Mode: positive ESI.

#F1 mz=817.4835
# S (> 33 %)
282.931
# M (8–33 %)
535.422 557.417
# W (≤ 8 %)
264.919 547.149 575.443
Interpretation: Tentative composition C40H75NaO13P+. A better scan would help confirm this. Some main peaks are unassigned, so the spectrum may be mixed. Retention time: 831 s.

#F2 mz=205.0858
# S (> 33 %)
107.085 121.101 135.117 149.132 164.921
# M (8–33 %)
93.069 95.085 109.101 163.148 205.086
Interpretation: The ion is C12H13O3+. A better scan would help confirm this. Retention time: 837 s.

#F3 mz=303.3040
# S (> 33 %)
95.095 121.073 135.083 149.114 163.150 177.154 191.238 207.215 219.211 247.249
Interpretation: The ion is C22H39+. A better scan would help confirm this. Some main peaks are unassigned, so the spectrum may be mixed. Retention time: 842 s.

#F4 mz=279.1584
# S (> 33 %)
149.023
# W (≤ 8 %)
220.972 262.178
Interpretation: Ion C16H23O4+, likely [M+H]+ of C16H22O4; structure open. Class: Benzene and substituted derivatives. (p = 0.98). Retention time: 846 s.
Structure candidates for C16H22O4 [M+H]+, most likely first: Dibutyl phthalate, CCCCOC(=O)c1ccccc1C(=O)OCCCC (0.30) | Diisobutyl phthalate, CC(C)COC(=O)c1ccccc1C(=O)OCC(C)C (0.11) | MEHP, CCCCC(CC)COC(=O)c1ccccc1C(=O)O (0.07) | Octyl hydrogen phthalate, CCCCCCCCOC(=O)c1ccccc1C(=O)O (0.05) | not listed (0.47)
Peaks: m/z 149.023 C8H5O3+ (loss of C8H18O)

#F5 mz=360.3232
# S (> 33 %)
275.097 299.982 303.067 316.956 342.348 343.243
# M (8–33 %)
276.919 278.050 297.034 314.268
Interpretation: Tentative composition C22H43NNaO+. This ion alone may not settle the call. Some main peaks are unassigned, so the spectrum may be mixed. Retention time: 852 s.

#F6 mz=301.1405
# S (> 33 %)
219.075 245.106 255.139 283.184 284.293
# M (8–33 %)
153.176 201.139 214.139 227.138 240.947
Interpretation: The ion is C16H22NaO4+. This ion alone may not settle the call. Some main peaks are unassigned, so the spectrum may be mixed. Retention time: 861 s.

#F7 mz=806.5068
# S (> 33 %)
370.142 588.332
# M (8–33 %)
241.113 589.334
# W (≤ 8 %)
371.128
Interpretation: Ion C48H69N3NaO6+, likely [M+Na]+ of C48H69N3O6; structure open. Class: Benzene and substituted derivatives. A better scan would help confirm this. (p = 0.75). Retention time: 865 s.
Structure candidates for C48H69N3O6 [M+Na]+, most likely first: Irganox 3114, CC(C)(C)c1cc(Cn2c(=O)n(Cc3cc(C(C)(C)C)c(O)c(C(C)(C)C)c3)c(=O)n(Cc3cc(C(C)(C)C)c(O)c(C(C)(C)C)c3)c2=O)cc(C(C)(C)C)c1O (0.30) | not listed (0.70)
Peaks: m/z 371.128 C24H19O4+ | m/z 588.332 C36H46NO6+

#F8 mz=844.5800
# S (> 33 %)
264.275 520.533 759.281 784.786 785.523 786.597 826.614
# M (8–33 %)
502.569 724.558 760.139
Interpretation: Tentative composition C49H83NO8P+. A better scan would help confirm this. Retention time: 875 s.

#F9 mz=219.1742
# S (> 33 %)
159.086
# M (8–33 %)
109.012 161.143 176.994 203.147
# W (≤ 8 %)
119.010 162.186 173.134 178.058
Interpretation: Tentative composition C15H23O+. A better scan would help confirm this. Some main peaks are unassigned, so the spectrum may be mixed. Retention time: 875 s.

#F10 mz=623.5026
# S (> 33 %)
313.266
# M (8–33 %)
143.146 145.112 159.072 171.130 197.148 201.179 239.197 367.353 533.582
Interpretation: The ion is C41H67O4+. A better scan would help confirm this. Some main peaks are unassigned, so the spectrum may be mixed. Retention time: 880 s.

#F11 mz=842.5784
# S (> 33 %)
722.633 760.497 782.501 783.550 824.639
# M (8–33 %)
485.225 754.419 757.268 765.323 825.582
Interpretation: Tentative composition C50H76N5O6+. This ion alone may not settle the call. Retention time: 882 s.

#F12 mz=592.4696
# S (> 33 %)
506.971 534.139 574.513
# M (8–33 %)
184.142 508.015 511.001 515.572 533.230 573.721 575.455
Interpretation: The ion is C32H67NO6P+. A better scan would help confirm this. Some main peaks are unassigned, so the spectrum may be mixed. Retention time: 886 s.

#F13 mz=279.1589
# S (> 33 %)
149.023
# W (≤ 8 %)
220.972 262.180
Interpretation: Ion C16H23O4+, likely [M+H]+ of C16H22O4; structure open. (p = 0.98). Retention time: 889 s.
Structure candidates for C16H22O4 [M+H]+, most likely first: Dibutyl phthalate, CCCCOC(=O)c1ccccc1C(=O)OCCCC (0.30) | Diisobutyl phthalate, CC(C)COC(=O)c1ccccc1C(=O)OCC(C)C (0.11) | MEHP, CCCCC(CC)COC(=O)c1ccccc1C(=O)O (0.07) | Octyl hydrogen phthalate, CCCCCCCCOC(=O)c1ccccc1C(=O)O (0.05) | not listed (0.47)
Peaks: m/z 149.023 C8H5O3+ (loss of C8H18O)

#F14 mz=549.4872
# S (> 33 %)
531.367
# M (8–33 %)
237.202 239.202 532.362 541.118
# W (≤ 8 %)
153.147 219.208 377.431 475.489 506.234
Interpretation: The ion is C35H65O4+. A better scan would help confirm this. Some main peaks are unassigned, so the spectrum may be mixed. Retention time: 893 s.

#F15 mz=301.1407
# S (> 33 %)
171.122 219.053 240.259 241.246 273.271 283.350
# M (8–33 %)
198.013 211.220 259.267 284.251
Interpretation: Tentative composition C16H22NaO4+. A better scan would help confirm this. Some main peaks are unassigned, so the spectrum may be mixed. Retention time: 899 s.

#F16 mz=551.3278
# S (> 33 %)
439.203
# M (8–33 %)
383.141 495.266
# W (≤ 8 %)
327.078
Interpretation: [M+H]+ of C34H47O4P; best candidate, uncertain: bis(2,4-ditert-butylphenyl) phenyl phosphate, CC(C)(C)c1ccc(OP(=O)(Oc2ccccc2)Oc2ccc(C(C)(C)C)cc2C(C)(C)C)c(C(C)(C)C)c1. Class: Organic phosphoric acids and derivatives. (p = 0.55). Retention time: 916 s.
Structure candidates for C34H47O4P [M+H]+, most likely first: bis(2,4-ditert-butylphenyl) phenyl phosphate, CC(C)(C)c1ccc(OP(=O)(Oc2ccccc2)Oc2ccc(C(C)(C)C)cc2C(C)(C)C)c(C(C)(C)C)c1 (0.55) | not listed (0.45)
Peaks: m/z 383.141 C22H24O4P+ (loss of C12H24) | m/z 439.203 C26H32O4P+ (loss of C8H16) | m/z 495.266 C30H40O4P+ (loss of C4H8)

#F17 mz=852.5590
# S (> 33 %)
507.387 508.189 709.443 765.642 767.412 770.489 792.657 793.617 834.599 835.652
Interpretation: Tentative composition C43H83NO13P+. This ion alone may not settle the call. Some main peaks are unassigned, so the spectrum may be mixed. Retention time: 921 s.

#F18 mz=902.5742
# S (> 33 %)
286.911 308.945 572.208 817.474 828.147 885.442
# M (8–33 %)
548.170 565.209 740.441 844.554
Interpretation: Tentative composition C47H85NO13P+. This ion alone may not settle the call. Retention time: 922 s.

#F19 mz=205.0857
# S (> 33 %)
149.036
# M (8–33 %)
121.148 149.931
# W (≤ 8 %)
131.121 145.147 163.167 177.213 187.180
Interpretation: Tentative composition C12H13O3+. A better scan would help confirm this. Some main peaks are unassigned, so the spectrum may be mixed. Retention time: 926 s.

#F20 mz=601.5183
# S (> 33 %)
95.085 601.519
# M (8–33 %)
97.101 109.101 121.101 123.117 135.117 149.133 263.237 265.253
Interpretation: Ion C39H69O4+, likely [M+H-H2O]+ of C39H70O5; structure open. (p = 0.84). Retention time: 926 s.
Peaks: m/z 95.085 C7H11+ | m/z 97.101 C7H13+ | m/z 109.101 C8H13+ | m/z 121.101 C9H13+ | m/z 123.117 C9H15+ | m/z 135.117 C10H15+ | m/z 149.133 C11H17+ | m/z 263.237 C18H31O+ | m/z 265.253 C18H33O+ | m/z 601.519 precursor

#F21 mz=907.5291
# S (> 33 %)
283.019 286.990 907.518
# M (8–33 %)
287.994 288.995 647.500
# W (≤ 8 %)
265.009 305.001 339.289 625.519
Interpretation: Likely the lipid PI 38:5 (C47H81O13P, [M+Na]+). A better scan would help confirm this. (p = 0.73). Retention time: 929 s.
Peaks: m/z 283.019 C6H13NaO9P+ | m/z 339.289 C21H39O3+ | m/z 625.519 C41H69O4+

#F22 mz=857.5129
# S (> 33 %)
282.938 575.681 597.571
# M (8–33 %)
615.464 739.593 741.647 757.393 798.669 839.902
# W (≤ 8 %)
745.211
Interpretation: The ion is C43H79NaO13P+. A better scan would help confirm this. Retention time: 932 s.

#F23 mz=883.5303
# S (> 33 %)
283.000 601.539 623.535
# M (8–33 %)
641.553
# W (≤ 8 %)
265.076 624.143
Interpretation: Tentative composition C47H80O13P+. A better scan would help confirm this. (p = 0.83). Retention time: 934 s.
Peaks: m/z 283.000 C11H8O7P+ | m/z 601.539 C36H73O6+

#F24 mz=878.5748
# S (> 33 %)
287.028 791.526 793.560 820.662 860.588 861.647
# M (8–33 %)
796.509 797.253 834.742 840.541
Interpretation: Tentative composition C45H85NO13P+. This ion alone may not settle the call. Retention time: 936 s.

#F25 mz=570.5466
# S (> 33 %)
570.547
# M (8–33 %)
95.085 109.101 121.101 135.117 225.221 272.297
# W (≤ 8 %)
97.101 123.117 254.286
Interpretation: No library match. No confident formula. Small ions: 135.117 C10H15+, 123.117 C9H15+, 121.101 C9H13+, 109.101 C8H13+, 97.101 C7H13+, 95.085 C7H11+. Retention time: 942 s.

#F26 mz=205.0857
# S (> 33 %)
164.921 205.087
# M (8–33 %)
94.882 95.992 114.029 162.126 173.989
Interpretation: Reads as inorganic or metal-containing ion. A better scan would help confirm this. (p = 0.78). Retention time: 950 s.

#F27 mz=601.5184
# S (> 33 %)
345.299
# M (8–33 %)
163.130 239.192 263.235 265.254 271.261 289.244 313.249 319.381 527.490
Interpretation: Tentative composition C39H69O4+. Retention time: 955 s.

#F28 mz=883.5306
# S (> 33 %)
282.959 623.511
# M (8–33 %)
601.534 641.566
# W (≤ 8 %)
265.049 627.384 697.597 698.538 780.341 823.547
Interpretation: Ion C45H81NaO13P+, likely [M+Na]+ of C45H81O13P; structure open. A better scan would help confirm this. (p = 0.90). Retention time: 960 s.

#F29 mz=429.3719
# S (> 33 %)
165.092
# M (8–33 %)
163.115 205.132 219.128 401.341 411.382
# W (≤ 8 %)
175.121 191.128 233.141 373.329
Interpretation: The ion is C29H49O2+. A better scan would help confirm this. Retention time: 962 s.

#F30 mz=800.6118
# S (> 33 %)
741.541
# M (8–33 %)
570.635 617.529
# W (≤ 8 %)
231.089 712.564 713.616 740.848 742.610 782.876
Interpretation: Tentative composition C45H87NO8P+. A better scan would help confirm this. (p = 0.60). Retention time: 968 s.
Peaks: m/z 617.529 C43H69O2+ (loss of C2H18NO6P) | m/z 712.564 C41H79NO6P+ (loss of C4H8O2) | m/z 741.541 C42H78O8P+ (loss of C3H9N)

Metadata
Organism: Homo sapiens
Acquired on: LTQ Velos ETD
Study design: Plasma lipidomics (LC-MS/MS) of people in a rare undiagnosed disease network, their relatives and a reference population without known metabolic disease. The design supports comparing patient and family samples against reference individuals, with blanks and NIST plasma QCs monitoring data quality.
Method: LC-MS/MS lipidomics positive mode
Material: blood plasma
Clinical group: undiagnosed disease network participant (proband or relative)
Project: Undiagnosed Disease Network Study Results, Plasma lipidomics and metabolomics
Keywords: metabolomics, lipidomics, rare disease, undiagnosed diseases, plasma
